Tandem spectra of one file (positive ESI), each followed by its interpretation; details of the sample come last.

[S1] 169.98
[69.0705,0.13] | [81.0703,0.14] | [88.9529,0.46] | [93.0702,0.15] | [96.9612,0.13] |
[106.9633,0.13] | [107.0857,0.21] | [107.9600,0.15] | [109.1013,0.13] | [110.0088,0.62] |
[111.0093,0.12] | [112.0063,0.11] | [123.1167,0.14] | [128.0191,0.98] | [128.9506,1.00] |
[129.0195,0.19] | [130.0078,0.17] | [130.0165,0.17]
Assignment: Not annotated. Observed at 163 s.

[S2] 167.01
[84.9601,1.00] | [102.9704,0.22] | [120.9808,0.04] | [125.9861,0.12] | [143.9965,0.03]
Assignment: Likely calcium adduct ion: CaC3H8N2O2Na+. Confidence 0.86. Observed at 163 s.

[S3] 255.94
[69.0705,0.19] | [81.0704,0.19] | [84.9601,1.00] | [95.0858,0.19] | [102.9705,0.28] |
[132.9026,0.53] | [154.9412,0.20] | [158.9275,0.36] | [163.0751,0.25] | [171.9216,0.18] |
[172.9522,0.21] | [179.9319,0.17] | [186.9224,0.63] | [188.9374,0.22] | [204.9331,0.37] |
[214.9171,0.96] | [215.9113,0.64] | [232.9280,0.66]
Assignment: Not annotated. Observed at 164 s.

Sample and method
Organism: Aspergillus wentii
Mass spectrometer: Q Exactive
Project: FAC-MS A terreus
